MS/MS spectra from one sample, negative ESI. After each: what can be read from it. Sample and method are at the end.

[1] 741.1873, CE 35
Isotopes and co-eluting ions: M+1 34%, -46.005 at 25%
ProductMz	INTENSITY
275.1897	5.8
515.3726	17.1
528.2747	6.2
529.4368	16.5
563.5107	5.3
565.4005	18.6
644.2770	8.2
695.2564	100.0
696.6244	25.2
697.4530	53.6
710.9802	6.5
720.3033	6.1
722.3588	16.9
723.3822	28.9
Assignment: Best ion formula, uncertain: C32H37O20-. This scan alone may not settle the call. Some main peaks are unassigned, so the spectrum may be mixed. Observed at 43.5 min.

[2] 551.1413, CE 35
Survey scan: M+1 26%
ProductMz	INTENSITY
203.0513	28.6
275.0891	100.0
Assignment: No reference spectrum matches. Tentative formulas, best first: C26H23N4O10- (score 0.18, explains 75%). Observed at 43.7 min.

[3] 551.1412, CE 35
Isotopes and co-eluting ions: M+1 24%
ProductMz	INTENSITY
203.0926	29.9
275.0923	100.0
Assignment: Assigned ions: 275.0923 C15H15O5-, 203.0926 C9H15O5-. Best ion formula, uncertain: C25H27O14-. Confidence 0.59. Observed at 43.7 min.

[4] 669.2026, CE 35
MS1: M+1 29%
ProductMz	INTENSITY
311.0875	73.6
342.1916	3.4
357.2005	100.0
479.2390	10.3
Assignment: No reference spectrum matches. Tentative formulas, best first: C22H41N2O19S- (score 0.10, explains 92%). Observed at 43.8 min.

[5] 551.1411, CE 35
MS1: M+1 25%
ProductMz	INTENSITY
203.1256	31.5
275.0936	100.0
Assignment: Best ion formula, uncertain: C25H27O14-. Confidence 0.64. Observed at 43.8 min.

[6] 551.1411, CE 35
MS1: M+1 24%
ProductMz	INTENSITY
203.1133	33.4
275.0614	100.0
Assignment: Best ion formula, uncertain: C25H27O14-. Confidence 0.58. Observed at 44.0 min.

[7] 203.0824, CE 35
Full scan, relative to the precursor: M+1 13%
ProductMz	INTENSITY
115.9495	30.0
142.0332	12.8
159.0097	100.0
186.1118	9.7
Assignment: Best ion formula, uncertain: C11H11N2O2-. Some main peaks are unassigned, so the spectrum may be mixed. Observed at 44.0 min.

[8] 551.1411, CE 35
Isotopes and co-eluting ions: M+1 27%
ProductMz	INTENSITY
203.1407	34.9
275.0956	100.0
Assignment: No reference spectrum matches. Tentative formulas, best first: C26H23N4O10- (score 0.08, explains 78%). Observed at 44.0 min.

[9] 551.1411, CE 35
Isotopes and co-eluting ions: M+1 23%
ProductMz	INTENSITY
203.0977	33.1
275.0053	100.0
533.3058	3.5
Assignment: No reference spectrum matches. Tentative formulas, best first: C17H33N2O14P2- (score 0.11, explains 77%). Observed at 44.1 min.

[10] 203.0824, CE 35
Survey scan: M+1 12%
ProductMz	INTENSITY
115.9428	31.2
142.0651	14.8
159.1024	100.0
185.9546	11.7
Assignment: Best ion formula, uncertain: C11H11N2O2-. This scan alone may not settle the call. Some main peaks are unassigned, so the spectrum may be mixed. Observed at 44.1 min.

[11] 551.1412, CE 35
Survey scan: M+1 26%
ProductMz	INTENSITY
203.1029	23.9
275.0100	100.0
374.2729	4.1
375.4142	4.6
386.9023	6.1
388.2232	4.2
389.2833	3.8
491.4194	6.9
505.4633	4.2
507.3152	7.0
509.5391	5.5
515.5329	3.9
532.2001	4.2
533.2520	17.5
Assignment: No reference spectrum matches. Tentative formulas, best first: C26H23N4O10- (score 0.15, explains 37%). Observed at 44.1 min.

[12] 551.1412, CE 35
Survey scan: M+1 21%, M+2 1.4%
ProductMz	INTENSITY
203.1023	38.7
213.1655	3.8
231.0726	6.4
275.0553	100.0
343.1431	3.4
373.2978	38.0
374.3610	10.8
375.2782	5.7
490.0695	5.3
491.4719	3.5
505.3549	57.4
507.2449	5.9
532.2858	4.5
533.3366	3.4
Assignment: Fragments: 275.0553 C14H11O6-, 231.0726 C6H15O9-. Best ion formula, uncertain: C25H27O14-. Some main peaks are unassigned, so the spectrum may be mixed. Observed at 44.2 min.

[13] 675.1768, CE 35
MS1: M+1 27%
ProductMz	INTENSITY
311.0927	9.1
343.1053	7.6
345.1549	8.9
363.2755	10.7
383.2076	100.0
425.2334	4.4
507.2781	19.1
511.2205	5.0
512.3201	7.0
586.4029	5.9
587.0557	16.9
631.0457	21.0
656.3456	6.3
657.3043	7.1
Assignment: Assigned ions: 383.2076 C20H31O7-, 311.0927 C18H15O5-. Best ion formula, uncertain: C28H35O19-. Confidence 0.54. Observed at 44.2 min.

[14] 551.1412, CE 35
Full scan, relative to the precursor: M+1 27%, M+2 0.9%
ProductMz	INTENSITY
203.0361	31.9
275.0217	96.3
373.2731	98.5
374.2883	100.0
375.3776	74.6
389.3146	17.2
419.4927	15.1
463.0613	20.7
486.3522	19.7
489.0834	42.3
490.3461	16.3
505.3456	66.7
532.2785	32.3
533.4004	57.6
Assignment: Best ion formula, uncertain: C25H27O14-. Some main peaks are unassigned, so the spectrum may be mixed. Observed at 44.3 min.

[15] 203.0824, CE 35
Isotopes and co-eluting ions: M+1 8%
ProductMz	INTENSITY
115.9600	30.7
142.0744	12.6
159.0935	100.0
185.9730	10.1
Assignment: Likely formula C11H12N2O2 ([M-H]-, ion C11H11N2O2-). Confidence 0.77. Observed at 44.3 min.

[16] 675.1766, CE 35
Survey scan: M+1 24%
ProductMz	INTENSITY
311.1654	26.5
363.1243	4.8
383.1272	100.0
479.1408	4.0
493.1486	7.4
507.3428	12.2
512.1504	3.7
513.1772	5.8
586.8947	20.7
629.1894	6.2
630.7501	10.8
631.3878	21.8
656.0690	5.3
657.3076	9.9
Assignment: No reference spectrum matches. Tentative formulas, best first: C22H36N4O18P- (score 0.16, explains 53%). Observed at 44.3 min.

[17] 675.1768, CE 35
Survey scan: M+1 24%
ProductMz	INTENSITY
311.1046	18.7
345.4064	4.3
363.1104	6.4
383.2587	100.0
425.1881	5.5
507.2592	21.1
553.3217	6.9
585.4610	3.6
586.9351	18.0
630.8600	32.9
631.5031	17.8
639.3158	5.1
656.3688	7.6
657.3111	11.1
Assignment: Best ion formula, uncertain: C28H35O19-. Some main peaks are unassigned, so the spectrum may be mixed. Observed at 44.3 min.

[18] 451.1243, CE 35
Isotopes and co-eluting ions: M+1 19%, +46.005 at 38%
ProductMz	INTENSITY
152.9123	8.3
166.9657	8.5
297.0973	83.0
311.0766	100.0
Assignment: Fragments: 311.0766 C14H15O8-, 297.0973 C14H17O7-. Best ion formula, uncertain: C21H23O11-. Confidence 0.65. Observed at 44.4 min.
Chance of each structure for C21H24O11 [M-H]-: COc1cc(C(=O)OCC2OC(Oc3ccc(O)cc3OC)C(O)C(O)C2O)ccc1O, p=0.16; COc1cc(OC2OC(COC(=O)c3ccc(O)c(OC)c3)C(O)C(O)C2O)ccc1O, p=0.07; O=C(OCC1OC(OCCc2ccc(O)c(O)c2)C(O)C(O)C1O)c1ccc(O)c(O)c1, p=0.04; none of these, p=0.73

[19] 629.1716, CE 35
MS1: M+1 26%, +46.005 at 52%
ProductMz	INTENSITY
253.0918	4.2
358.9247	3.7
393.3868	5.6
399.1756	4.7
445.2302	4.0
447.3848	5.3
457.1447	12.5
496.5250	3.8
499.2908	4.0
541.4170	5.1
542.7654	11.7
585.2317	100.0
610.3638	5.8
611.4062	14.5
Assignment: Best ion formula, uncertain: C27H33O17-. Some main peaks are unassigned, so the spectrum may be mixed. Observed at 44.5 min.

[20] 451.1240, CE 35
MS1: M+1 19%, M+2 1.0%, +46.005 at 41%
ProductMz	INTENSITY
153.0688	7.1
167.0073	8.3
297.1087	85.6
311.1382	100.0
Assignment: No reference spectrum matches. Tentative formulas, best first: C15H24N4O10P- (score 0.21, explains 100%). Observed at 44.5 min.

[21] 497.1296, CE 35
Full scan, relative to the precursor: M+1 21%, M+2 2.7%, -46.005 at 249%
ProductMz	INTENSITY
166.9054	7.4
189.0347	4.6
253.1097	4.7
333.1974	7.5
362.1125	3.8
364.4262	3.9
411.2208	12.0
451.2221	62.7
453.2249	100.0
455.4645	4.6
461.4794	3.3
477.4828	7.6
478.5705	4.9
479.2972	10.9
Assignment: Best ion formula, uncertain: C22H25O13-. Some main peaks are unassigned, so the spectrum may be mixed. Observed at 44.6 min.

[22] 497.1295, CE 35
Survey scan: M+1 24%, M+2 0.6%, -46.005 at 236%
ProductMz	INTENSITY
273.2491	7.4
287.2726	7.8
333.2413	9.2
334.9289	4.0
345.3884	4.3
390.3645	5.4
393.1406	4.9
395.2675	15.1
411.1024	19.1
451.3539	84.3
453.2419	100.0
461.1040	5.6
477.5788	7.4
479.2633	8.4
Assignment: Best ion formula, uncertain: C22H25O13-. Some main peaks are unassigned, so the spectrum may be mixed. Observed at 44.6 min.

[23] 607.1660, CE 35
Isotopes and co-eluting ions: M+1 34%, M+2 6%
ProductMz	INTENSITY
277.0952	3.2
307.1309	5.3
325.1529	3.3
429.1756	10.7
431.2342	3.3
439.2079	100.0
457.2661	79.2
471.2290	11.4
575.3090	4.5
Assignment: Best ion formula, uncertain: C28H31O15-. This scan alone may not settle the call. Some main peaks are unassigned, so the spectrum may be mixed. Observed at 44.6 min.

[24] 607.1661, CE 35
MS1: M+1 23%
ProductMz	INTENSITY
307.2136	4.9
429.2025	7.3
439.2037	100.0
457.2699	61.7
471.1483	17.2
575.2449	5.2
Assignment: Best ion formula, uncertain: C28H31O15-. This scan alone may not settle the call. Some main peaks are unassigned, so the spectrum may be mixed. Observed at 44.7 min.

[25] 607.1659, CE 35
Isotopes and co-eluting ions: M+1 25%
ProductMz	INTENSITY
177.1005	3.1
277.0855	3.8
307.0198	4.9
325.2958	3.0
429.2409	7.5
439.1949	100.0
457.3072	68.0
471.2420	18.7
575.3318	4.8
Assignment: Best ion formula, uncertain: C28H31O15-. This scan alone may not settle the call. Observed at 44.7 min.

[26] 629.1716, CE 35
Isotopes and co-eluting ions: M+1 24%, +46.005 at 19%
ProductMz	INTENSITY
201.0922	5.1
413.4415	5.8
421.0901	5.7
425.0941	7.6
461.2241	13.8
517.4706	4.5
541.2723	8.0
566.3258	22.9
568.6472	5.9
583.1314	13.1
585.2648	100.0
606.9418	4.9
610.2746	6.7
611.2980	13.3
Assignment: Fragments: 583.1314 C25H27O16-, 425.0941 C15H21O14-. Best ion formula, uncertain: C27H33O17-. Some main peaks are unassigned, so the spectrum may be mixed. Observed at 44.7 min.

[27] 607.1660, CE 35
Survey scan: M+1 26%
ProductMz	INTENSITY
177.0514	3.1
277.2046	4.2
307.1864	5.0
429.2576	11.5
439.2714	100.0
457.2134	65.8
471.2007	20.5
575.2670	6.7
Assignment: Best ion formula, uncertain: C28H31O15-. This scan alone may not settle the call. Some main peaks are unassigned, so the spectrum may be mixed. Observed at 44.8 min.

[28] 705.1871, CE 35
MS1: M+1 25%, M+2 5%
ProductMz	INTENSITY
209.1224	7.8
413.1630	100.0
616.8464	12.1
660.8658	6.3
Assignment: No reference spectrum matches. Tentative formulas, best first: C33H37O15S- (score 0.17, explains 70%). Observed at 44.9 min.

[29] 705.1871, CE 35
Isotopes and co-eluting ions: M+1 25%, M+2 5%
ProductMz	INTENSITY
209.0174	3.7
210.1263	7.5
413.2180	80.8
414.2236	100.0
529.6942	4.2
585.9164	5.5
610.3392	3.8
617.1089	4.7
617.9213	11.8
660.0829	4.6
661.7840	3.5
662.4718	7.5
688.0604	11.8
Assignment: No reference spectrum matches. Tentative formulas, best first: C28H32F3N4O14- (score 0.65, explains 54%); C23H38N4O19P- (score 0.34, explains 54%). The first would be C28H33F3N4O14 as [M-H]-. Observed at 44.9 min.

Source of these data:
Listed for the study as a whole: Petroselinum crispum, blank sample
Instrument: LTQ-FT (Thermo Fisher Scientific)
This injection: organism: Petroselinum crispum; treatment: cultivation shelf grown; cultivar: Paramount
Data set: LC-MS analysis of parsley
